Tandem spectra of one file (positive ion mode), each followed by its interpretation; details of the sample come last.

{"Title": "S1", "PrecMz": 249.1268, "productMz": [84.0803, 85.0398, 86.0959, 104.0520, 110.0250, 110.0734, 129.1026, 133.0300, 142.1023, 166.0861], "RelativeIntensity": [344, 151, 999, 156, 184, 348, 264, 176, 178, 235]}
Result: Ion C10H21N2O3S+, likely [M+H]+ of C10H20N2O3S; structure open. Likely class: Carboxylic acids and derivatives. This scan alone may not settle the call. tR 1.2 min.
Assigned peaks: 84.0803 C5H10N+ | 85.0398 C3H5N2O+ | 86.0959 C5H12N+ | 104.0520 C4H10NS+ | 129.1026 C6H13N2O+ | 166.0861 C9H12NO2+

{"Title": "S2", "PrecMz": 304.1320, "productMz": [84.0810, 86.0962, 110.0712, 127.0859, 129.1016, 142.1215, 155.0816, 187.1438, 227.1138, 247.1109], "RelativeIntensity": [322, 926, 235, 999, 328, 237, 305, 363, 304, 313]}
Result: Ion formula probably C12H22N3O4S+. This scan alone may not settle the call. tR 1.2 min.
Assigned peaks: 84.0810 C5H10N+ | 86.0962 C5H12N+ | 110.0712 C5H8N3+ | 127.0859 C6H11N2O+ | 129.1016 C6H13N2O+ | 142.1215 C8H16NO+ | 155.0816 C7H11N2O2+ | 187.1438 C9H19N2O2+ | 227.1138 C11H17NO4+• | 247.1109 C10H19N2O3S+
Chance of each structure for C12H21N3O4S [M+H]+: Gly-Pro-Met, CSCCC(NC(=O)C1CCCN1C(=O)CN)C(=O)O: 0.12 | not listed: 0.88

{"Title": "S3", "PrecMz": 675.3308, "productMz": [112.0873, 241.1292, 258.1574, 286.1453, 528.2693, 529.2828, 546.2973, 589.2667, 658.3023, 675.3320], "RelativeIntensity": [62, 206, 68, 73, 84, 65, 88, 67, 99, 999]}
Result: Ion C27H47N8O12+, likely [M+H]+ of C27H46N8O12; structure open. This scan alone may not settle the call. tR 1.3 min.
Assigned peaks: 112.0873 C5H10N3+ | 241.1292 C10H17N4O3+ | 589.2667 C25H41N4O12+ | 658.3023 C27H44N7O12+ | 675.3320 precursor
Chance of each structure for C27H46N8O12 [M+H]+: CC(C)CC(NC(=O)C(CCC(=O)O)NC(=O)C(N)CCCN=C(N)N)C(=O)NC(CCC(=O)O)C(=O)NC(CCC(=O)O)C(=O)O: 0.13 | CCC(C)C(NC(=O)C(CCC(=O)O)NC(=O)C(N)CCCNC(=N)N)C(=O)NC(CCC(=O)O)C(=O)NC(CCC(=O)O)C(=O)O (in silico): 0.04 | not listed: 0.83

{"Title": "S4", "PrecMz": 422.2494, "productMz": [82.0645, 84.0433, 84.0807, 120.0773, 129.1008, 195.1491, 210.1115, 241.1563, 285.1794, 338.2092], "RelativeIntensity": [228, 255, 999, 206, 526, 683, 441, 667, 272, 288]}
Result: Ion C18H36N3O8+, likely [M+H]+ of C18H35N3O8; structure open. This scan alone may not settle the call. tR 1.3 min.
Assigned peaks: 82.0645 C5H8N+ | 84.0433 C4H6NO+ | 84.0807 C5H10N+ | 120.0773 C3H10N3O2+ | 195.1491 C11H19N2O+ | 210.1115 C11H16NO3+ | 241.1563 C15H19N3+• | 285.1794 C14H25N2O4+

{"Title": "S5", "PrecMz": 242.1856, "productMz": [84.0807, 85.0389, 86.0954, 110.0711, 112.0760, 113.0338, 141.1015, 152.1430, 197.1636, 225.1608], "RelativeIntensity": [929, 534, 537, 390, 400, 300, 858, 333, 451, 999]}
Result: Ion C12H24N3O2+, likely [M+H]+ of C12H23N3O2; structure open. Likely class: Carboxylic acids and derivatives. tR 1.3 min.
Assigned peaks: 84.0807 C5H10N+ | 85.0389 C3H5N2O+ | 86.0954 C5H12N+ | 110.0711 C5H8N3+ | 112.0760 C6H10NO+ | 113.0338 C4H5N2O2+ | 141.1015 C7H13N2O+ | 152.1430 C10H18N+ | 197.1636 C11H21N2O+
Chance of each structure for C12H23N3O2 [M+H]+: 3-(4-aminobutyl)-6-(2-methylpropyl)piperazine-2,5-dione, CC(C)CC1NC(=O)C(CCCCN)NC1=O: 0.27 | 3-(4-aminobutyl)-6-[(2S)-butan-2-yl]piperazine-2,5-dione, CCC(C)C1NC(=O)C(CCCCN)NC1=O (in silico): 0.08 | not listed: 0.65

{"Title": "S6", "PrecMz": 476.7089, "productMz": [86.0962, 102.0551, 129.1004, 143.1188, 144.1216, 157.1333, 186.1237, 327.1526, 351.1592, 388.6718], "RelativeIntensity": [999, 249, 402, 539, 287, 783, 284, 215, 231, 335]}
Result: Small ions: 157.1333 C8H17N2O+, 102.0551 C4H8NO2+, 86.0962 C5H12N+. No confident formula. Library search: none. tR 1.3 min.

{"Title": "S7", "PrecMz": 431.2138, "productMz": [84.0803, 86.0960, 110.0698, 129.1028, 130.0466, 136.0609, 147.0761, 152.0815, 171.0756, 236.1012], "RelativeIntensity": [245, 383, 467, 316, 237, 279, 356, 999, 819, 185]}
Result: Ion formula probably C18H31N4O8+. This spectrum alone may not be enough to confirm it. tR 1.3 min.
Assigned peaks: 84.0803 C5H10N+ | 86.0960 C5H12N+ | 129.1028 C6H13N2O+ | 136.0609 C4H10NO4+ | 147.0761 C5H11N2O3+ | 152.0815 C7H10N3O+ | 171.0756 C7H11N2O3+ | 236.1012 C11H14N3O3+

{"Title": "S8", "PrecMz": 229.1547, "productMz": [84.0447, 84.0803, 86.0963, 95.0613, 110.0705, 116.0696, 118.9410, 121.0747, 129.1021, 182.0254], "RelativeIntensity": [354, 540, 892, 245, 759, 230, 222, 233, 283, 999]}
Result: Composition C11H21N2O3+; not identified further. This scan alone may not settle the call. tR 1.3 min.

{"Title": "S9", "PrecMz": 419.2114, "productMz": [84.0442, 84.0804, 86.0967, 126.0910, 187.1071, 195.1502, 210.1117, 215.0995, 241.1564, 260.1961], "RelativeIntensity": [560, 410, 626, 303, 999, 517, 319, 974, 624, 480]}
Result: Small ions: 86.0967 C5H12N+, 84.0804 C5H10N+, 84.0442 C4H6NO+. No confident formula. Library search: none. tR 1.3 min.

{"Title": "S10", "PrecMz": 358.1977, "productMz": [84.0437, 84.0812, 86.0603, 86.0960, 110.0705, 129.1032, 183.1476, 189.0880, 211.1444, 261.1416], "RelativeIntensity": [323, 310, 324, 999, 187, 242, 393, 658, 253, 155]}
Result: Ion formula probably C16H28N3O6+. This scan alone may not settle the call. tR 1.3 min.
Assigned peaks: 84.0437 C4H6NO+ | 84.0812 C5H10N+ | 86.0603 C4H8NO+ | 86.0960 C5H12N+ | 110.0705 C5H8N3+ | 183.1476 C10H19N2O+ | 189.0880 C10H11N3O+• | 211.1444 C11H19N2O2+

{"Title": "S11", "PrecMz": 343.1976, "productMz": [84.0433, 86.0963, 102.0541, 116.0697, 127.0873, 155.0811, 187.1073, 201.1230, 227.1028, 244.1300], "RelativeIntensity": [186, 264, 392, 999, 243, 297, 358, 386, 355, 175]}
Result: Ion C15H27N4O5+, likely [M+H]+ of C15H26N4O5; structure open. tR 1.3 min.
Assigned peaks: 84.0433 C4H6NO+ | 86.0963 C5H12N+ | 102.0541 C4H8NO2+ | 116.0697 C5H10NO2+ | 155.0811 C7H11N2O2+ | 187.1073 C8H15N2O3+ | 201.1230 C9H17N2O3+ | 227.1028 C10H15N2O4+

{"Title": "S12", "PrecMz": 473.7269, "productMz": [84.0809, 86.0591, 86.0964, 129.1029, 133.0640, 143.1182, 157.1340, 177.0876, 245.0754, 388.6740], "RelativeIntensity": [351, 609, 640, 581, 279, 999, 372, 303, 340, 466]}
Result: Small ions: 157.1340 C8H17N2O+, 143.1182 C7H15N2O+, 86.0964 C5H12N+, 86.0591 C4H8NO+, 84.0809 C5H10N+. No confident formula. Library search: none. tR 1.3 min.

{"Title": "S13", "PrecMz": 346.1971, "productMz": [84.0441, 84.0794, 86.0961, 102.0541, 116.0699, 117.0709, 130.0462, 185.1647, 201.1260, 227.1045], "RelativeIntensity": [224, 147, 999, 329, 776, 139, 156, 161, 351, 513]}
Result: Ion C15H28N3O6+, likely [M+H]+ of C15H27N3O6; structure open. tR 1.4 min.
Assigned peaks: 84.0441 C4H6NO+ | 86.0961 C5H12N+ | 102.0541 C4H8NO2+ | 116.0699 C5H10NO2+ | 185.1647 C10H21N2O+ | 201.1260 C14H17O+ | 227.1045 C13H13N3O+•

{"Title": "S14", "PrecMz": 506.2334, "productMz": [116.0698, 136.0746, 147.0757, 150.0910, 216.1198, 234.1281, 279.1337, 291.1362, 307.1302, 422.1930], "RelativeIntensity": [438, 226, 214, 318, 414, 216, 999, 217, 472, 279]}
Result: Ion formula probably C21H36N3O11+. This scan alone may not settle the call. tR 1.4 min.
Assigned peaks: 116.0698 C5H10NO2+ | 136.0746 C8H10NO+ | 147.0757 C5H11N2O3+ | 150.0910 C9H12NO+ | 234.1281 C17H16N+ | 279.1337 C14H19N2O4+ | 422.1930 C20H28N3O7+

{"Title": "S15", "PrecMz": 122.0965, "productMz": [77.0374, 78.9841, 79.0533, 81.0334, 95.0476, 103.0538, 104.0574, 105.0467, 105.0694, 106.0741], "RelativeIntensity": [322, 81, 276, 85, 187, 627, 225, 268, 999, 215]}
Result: Neutral losses: NH3 to 105.0694, C2H7N to 77.0374. Formula candidates: C8H12N+, score 0.67. Assuming C8H12N+: main product ions: 105.0694 C8H9+, 79.0533 C6H7+, 77.0374 C6H5+. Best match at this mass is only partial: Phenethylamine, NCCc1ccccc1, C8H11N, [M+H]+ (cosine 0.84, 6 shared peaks). tR 1.4 min.

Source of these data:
Mass spectrometer: maXis
Strain: Enterococcus faecium ERV165
Run type: medium control
Medium: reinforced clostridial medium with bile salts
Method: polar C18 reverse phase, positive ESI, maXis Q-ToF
Extract: methanol
Time: 72 h anaerobic incubation
Study: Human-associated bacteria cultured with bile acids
